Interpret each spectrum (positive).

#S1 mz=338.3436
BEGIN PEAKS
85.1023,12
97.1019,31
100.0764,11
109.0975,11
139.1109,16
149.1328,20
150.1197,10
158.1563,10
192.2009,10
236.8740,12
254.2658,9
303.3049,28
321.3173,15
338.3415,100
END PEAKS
Tentatively the lipid FA 22:1 amide (C22H43NO, [M+H]+). Retention time: 476 s.

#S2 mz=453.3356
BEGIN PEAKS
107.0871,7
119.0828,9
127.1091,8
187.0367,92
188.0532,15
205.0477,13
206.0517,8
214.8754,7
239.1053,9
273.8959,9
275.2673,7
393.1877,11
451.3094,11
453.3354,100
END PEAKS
Best ion formula, uncertain: C30H45O3+. Some main peaks are unassigned, so the spectrum may be mixed. Retention time: 476 s.

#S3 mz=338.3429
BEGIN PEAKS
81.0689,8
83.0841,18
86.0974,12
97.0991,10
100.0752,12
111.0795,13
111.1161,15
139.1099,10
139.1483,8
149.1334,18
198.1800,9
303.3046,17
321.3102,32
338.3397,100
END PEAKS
Best ion formula, uncertain: C22H44NO+. Retention time: 477 s.

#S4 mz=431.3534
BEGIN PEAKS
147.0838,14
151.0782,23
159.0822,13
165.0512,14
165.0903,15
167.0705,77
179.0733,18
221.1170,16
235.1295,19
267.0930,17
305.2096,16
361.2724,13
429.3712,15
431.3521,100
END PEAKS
Best ion formula, uncertain: C28H47O3+. Retention time: 477 s.

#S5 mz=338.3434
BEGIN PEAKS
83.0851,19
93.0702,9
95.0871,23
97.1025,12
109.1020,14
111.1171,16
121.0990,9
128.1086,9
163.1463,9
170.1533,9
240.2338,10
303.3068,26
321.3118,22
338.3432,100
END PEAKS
Best ion formula, uncertain: C22H44NO+. A better scan would help confirm this. Retention time: 478 s.

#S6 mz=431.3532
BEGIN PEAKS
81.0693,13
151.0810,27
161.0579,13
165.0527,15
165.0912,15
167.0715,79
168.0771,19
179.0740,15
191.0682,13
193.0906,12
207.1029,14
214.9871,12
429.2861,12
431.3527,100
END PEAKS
Best ion formula, uncertain: C28H47O3+. A better scan would help confirm this. Retention time: 479 s.

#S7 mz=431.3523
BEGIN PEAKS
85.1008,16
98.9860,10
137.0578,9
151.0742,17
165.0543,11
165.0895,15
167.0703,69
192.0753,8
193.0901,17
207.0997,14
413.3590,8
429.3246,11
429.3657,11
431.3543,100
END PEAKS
Best ion formula, uncertain: C28H47O3+. Retention time: 479 s.
Peak assignments: m/z 85.1008 C6H13+ | m/z 151.0742 C9H11O2+ | m/z 165.0543 C9H9O3+ | m/z 167.0703 C9H11O3+ | m/z 431.3543 C28H47O3+ precursor

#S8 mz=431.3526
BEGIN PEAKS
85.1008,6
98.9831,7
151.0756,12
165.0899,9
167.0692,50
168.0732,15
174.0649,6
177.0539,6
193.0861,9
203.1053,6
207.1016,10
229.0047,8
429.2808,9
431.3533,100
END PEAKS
Best ion formula, uncertain: C28H47O3+. Retention time: 480 s.
Peak assignments: m/z 85.1008 C6H13+ | m/z 151.0756 C9H11O2+ | m/z 165.0899 C10H13O2+ | m/z 167.0692 C9H11O3+ | m/z 177.0539 C10H9O3+ | m/z 193.0861 C11H13O3+ | m/z 203.1053 C13H15O2+ | m/z 207.1016 C12H15O3+ | m/z 431.3533 C28H47O3+ precursor

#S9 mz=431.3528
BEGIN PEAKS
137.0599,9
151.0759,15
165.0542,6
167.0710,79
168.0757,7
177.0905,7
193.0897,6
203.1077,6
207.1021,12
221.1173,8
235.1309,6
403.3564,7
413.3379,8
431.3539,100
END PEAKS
Likely formula C28H46O3 ([M+H]+, ion C28H47O3+). Retention time: 486 s.
Chance of each structure for C28H46O3 [M+H]+: CC(=CCC1=C(O)C(C)=C(C)C(=O)C1=O)CCCC(C)CCCC(C)CCCC(C)C, p=0.25 | CC1=C(C)C2=C(CCC(C)(CCCC(C)CCCC(C)CCCC(C)C)O2)C(=O)C1=O, p=0.19 | 2-hexadecyl-2,7,8-trimethyl-3,4-dihydrochromene-5,6-dione, CCCCCCCCCCCCCCCCC1(C)CCC2=C(O1)C(C)=C(C)C(=O)C2=O, p=0.03 | other, p=0.53
Peak assignments: m/z 137.0599 C8H9O2+ | m/z 151.0759 C9H11O2+ | m/z 165.0542 C9H9O3+ | m/z 167.0710 C9H11O3+ | m/z 177.0905 C11H13O2+ | m/z 203.1077 C13H15O2+ | m/z 207.1021 C12H15O3+ | m/z 221.1173 C13H17O3+ | m/z 403.3564 C27H47O2+ loss of CO | m/z 431.3539 C28H47O3+ precursor

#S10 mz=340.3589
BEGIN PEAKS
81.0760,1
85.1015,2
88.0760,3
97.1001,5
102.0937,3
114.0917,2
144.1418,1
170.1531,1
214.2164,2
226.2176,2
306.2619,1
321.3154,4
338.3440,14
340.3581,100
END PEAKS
Best ion formula, uncertain: C22H46NO+. A better scan would help confirm this. Retention time: 487 s.

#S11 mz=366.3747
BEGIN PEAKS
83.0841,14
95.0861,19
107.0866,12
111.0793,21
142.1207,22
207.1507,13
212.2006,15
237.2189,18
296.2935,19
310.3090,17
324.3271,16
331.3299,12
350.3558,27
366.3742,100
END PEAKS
Composition C24H48NO+; not identified further. A better scan would help confirm this. Retention time: 487 s.

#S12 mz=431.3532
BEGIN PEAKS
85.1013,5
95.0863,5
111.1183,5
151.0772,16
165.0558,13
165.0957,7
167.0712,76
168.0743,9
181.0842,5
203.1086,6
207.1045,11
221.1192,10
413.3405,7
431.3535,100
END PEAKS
Composition C28H47O3+; not identified further. A better scan would help confirm this. Retention time: 487 s.
Peak assignments: m/z 85.1013 C6H13+ | m/z 95.0863 C7H11+ | m/z 167.0712 C9H11O3+ | m/z 413.3405 C28H45O2+ loss of H2O | m/z 431.3535 C28H47O3+ precursor

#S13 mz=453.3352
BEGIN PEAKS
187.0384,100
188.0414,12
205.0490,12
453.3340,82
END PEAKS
Best ion formula, uncertain: C30H45O3+. A better scan would help confirm this. Retention time: 488 s.
Peak assignments: m/z 187.0384 C11H7O3+ | m/z 453.3340 C30H45O3+ precursor

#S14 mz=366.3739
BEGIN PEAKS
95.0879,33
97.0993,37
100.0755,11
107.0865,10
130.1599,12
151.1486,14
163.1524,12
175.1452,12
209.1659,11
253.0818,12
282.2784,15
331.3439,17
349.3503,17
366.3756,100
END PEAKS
Unknown. Retention time: 488 s.

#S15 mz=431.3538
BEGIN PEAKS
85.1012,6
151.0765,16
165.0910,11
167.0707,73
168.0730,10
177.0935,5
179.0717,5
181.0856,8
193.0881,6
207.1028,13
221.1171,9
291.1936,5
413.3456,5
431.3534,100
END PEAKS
Best ion formula, uncertain: C28H47O3+. A better scan would help confirm this. Retention time: 488 s.
Peak assignments: m/z 85.1012 C6H13+ | m/z 165.0910 C10H13O2+ | m/z 167.0707 C9H11O3+ | m/z 181.0856 C10H13O3+ | m/z 207.1028 C12H15O3+ | m/z 221.1171 C13H17O3+ | m/z 291.1936 C18H27O3+ | m/z 431.3534 C28H47O3+ precursor

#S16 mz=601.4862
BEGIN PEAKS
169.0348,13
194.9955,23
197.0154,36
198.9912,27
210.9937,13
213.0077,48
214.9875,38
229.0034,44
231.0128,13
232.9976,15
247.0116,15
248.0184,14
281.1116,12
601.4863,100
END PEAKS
Best ion formula, uncertain: C38H65O5+. A better scan would help confirm this. Some main peaks are unassigned, so the spectrum may be mixed. Retention time: 489 s.

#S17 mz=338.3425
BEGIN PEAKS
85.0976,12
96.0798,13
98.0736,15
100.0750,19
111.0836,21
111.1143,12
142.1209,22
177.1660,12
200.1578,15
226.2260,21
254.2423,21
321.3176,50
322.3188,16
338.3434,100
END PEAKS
Best ion formula, uncertain: C22H44NO+. Retention time: 489 s.

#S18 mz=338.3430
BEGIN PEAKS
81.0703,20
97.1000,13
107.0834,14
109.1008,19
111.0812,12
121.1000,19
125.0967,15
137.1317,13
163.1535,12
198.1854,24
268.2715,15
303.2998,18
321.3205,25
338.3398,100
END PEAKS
Best ion formula, uncertain: C22H44NO+. Retention time: 490 s.

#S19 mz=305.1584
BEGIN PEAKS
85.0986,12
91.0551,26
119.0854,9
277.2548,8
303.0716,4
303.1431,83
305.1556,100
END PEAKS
Candidate ion formulas, none certain: C14H25O7+ 0.40. Retention time: 490 s.

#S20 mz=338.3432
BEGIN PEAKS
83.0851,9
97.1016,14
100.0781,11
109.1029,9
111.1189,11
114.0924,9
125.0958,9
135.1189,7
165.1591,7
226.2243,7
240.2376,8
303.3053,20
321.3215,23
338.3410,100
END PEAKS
Composition C22H44NO+; not identified further. Retention time: 491 s.

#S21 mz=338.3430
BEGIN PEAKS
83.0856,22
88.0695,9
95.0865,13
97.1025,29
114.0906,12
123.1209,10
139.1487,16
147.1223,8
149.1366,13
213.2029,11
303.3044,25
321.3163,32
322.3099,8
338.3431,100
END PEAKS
Likely the lipid FA 22:1 amide (C22H43NO, [M+H]+). Retention time: 492 s.

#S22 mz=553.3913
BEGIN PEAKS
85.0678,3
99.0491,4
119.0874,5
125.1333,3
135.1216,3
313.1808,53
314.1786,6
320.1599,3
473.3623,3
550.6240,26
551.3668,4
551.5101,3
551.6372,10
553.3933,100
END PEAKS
Likely CCCCCCCCCCCCOC(=O)CCSCCC(=O)OCCCCCCC(O)CCCCC or a close isomer (C30H58O5S, [M+Na]+). This ion alone may not settle the call. Retention time: 492 s.
Peak assignments: m/z 125.1333 C9H17+ | m/z 313.1808 C15H30NaO3S+ | m/z 553.3933 C30H58NaO5S+ precursor

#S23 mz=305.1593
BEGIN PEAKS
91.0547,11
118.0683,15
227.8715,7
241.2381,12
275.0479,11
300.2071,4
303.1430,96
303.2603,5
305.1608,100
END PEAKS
Candidate ion formulas, none certain: C14H25O7+ 0.34. Retention time: 492 s.

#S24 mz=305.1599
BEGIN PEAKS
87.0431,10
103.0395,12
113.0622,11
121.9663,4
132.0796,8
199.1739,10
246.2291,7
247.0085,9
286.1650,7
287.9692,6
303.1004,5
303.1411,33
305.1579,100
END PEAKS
Unknown. Retention time: 494 s.

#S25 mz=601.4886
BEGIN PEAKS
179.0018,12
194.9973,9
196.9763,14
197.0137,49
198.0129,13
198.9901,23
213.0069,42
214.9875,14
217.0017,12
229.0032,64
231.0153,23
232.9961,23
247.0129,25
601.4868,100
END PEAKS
No annotation. Retention time: 494 s.

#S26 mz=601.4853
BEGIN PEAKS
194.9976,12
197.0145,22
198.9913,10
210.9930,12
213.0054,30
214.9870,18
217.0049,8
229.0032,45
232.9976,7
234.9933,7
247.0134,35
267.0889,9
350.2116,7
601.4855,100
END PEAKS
Best ion formula, uncertain: C38H65O5+. A better scan would help confirm this. Some main peaks are unassigned, so the spectrum may be mixed. Retention time: 494 s.

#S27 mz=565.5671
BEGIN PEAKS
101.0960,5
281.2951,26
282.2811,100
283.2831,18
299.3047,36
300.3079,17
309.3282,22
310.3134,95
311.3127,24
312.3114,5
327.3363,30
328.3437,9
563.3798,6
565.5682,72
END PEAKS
Composition C36H73N2O2+; not identified further. A better scan would help confirm this. Retention time: 497 s.

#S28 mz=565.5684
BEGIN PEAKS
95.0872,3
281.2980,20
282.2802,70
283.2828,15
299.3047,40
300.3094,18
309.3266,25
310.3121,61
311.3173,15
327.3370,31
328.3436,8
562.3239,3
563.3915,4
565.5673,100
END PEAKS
Likely N-[2-(hexadecanoylamino)ethyl]octadecanamide, CCCCCCCCCCCCCCCCCC(=O)NCCNC(=O)CCCCCCCCCCCCCCC or a close isomer (C36H72N2O2, [M+H]+). Retention time: 498 s.
Chance of each structure for C36H72N2O2 [M+H]+: N-[2-(hexadecanoylamino)ethyl]octadecanamide, CCCCCCCCCCCCCCCCCC(=O)NCCNC(=O)CCCCCCCCCCCCCCC, p=0.71 | other, p=0.29
Peak assignments: m/z 282.2802 C18H36NO+ | m/z 299.3047 C18H39N2O+ | m/z 309.3266 C20H41N2+ | m/z 310.3121 C20H40NO+ | m/z 327.3370 C20H43N2O+ | m/z 565.5673 C36H73N2O2+ precursor

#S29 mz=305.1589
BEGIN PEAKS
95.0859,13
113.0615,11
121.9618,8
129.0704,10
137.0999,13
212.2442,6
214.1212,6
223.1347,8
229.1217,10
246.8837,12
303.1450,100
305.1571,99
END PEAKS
Candidate ion formulas, none certain: C14H25O7+ 0.29. Retention time: 502 s.

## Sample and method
Acquired on: maXis
Study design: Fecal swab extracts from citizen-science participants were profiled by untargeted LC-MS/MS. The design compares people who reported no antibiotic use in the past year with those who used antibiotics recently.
Sample metadata: method: RP C18 LC-MS/MS positive, maXis qTOF; run type: blank
Dataset: AMG 500 antibiotics 09222016
Tags: Fecal, American Gut, antibiotic
Accession: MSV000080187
